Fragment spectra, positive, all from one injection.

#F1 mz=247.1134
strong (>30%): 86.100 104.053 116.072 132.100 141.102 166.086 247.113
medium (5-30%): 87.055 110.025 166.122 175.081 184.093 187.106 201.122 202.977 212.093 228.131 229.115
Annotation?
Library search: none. No formula scored well. Fragments with one fitting formula: 116.072 C5H10NO2+, 87.055 C3H7N2O+. RT = 40 s

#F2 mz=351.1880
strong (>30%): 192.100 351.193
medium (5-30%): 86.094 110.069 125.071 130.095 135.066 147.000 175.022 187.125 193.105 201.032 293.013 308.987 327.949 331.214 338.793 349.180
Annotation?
Ion C18H27N2O5+, likely [M+H]+ of C18H26N2O5; structure open. A better scan would help confirm this. (p = 0.75). RT = 135 s.
Fragment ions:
125.071 = C6H9N2O+
135.066 = C5H11O4+
192.100 = C11H14NO2+
351.193 = C18H27N2O5+ (precursor)

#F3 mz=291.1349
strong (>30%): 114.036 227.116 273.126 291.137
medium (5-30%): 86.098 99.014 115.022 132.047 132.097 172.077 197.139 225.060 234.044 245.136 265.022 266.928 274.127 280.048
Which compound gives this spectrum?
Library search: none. Ranked ion formulas (unconfirmed): C12H23N2O4S+ 0.23. Losses from the precursor: H2O to 273.126. Fragments with one fitting formula: 86.098 C5H12N+. Often a marker: 86.098 (leucine or isoleucine immonium); isomers are possible. RT = 155 s

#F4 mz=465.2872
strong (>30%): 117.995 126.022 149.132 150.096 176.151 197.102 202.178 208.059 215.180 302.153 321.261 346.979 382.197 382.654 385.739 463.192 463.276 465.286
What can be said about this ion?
Ion formula probably C26H41O7+. A better scan would help confirm this. RT = 225 s

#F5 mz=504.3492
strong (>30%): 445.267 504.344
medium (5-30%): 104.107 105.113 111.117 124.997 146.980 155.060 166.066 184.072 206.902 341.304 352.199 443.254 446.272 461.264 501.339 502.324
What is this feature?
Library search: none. No formula scored well. Fragments with one fitting formula: 111.117 C8H15+, 105.113 C3H13N4+, 104.107 C5H14NO+. Often a marker: 104.107 (choline); isomers are possible. RT = 394 s

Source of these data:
Organism or sample type: Homo sapiens
Instrument: impact
Preparation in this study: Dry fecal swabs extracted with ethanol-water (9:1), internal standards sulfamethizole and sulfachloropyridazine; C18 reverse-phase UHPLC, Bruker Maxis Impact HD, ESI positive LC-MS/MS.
Material: feces
Time: day 6
Clinical group: healthy
Method: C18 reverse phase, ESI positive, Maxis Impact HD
Extract: ethanol-water (9:1)
Dataset: Malawi Legume Study
Tags: Stool, metabolomics
Accession: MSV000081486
